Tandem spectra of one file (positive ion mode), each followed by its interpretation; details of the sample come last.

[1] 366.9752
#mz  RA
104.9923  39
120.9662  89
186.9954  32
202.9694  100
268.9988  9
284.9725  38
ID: Reads as salt cluster ion (C6H12O10PNa4+). Estimated probability 0.93.

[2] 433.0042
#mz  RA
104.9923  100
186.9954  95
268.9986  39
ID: Reads as salt cluster ion (C10H15O10Na6+). Estimated probability 0.87.

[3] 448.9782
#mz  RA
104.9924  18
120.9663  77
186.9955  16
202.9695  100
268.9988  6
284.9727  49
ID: Likely inorganic or metal-containing ion. Estimated probability 0.80.

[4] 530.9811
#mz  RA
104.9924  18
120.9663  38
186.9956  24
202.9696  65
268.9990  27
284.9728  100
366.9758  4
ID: Likely inorganic or metal-containing ion. Estimated probability 0.80.

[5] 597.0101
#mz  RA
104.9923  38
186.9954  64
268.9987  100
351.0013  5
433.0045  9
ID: Reads as salt cluster ion (C14H21O14Na8+). Estimated probability 0.94.

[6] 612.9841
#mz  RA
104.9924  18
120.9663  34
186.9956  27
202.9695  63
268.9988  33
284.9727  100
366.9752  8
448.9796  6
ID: Likely inorganic or metal-containing ion. Estimated probability 0.80.

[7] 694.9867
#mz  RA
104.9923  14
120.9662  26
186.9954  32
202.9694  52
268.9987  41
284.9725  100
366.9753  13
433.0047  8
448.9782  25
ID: Likely inorganic or metal-containing ion. Estimated probability 0.80.

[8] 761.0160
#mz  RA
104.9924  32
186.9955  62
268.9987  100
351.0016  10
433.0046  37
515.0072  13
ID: Reads as salt cluster ion (C18H27O18Na10+). Estimated probability 0.63.

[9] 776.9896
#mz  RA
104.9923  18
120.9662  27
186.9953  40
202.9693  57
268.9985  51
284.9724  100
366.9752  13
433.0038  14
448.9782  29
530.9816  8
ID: Reads as salt cluster ion (C16H27O20PNa9+). Estimated probability 0.59.

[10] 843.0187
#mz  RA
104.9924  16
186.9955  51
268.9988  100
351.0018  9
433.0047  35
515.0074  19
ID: Reads as salt cluster ion (C20H30O20Na11+). Estimated probability 0.67.

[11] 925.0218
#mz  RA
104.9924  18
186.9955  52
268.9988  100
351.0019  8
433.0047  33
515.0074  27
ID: Reads as salt cluster ion (C22H33O22Na12+). Estimated probability 0.71.

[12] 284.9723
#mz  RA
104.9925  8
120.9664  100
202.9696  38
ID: Likely inorganic or metal-containing ion. Estimated probability 0.80.

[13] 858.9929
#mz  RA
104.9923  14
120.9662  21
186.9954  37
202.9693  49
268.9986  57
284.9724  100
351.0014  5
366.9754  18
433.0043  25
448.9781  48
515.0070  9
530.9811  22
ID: Reads as salt cluster ion (C20H30O20Na10K+). Estimated probability 0.86.

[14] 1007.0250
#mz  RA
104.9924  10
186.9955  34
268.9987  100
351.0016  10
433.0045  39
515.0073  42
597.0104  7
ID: Reads as salt cluster ion (C24H36O24Na13+). Estimated probability 0.54.

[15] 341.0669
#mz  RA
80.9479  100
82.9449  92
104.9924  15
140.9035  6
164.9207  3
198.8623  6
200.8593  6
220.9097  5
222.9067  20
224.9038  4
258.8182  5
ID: Likely inorganic or metal-containing ion. Estimated probability 0.65.
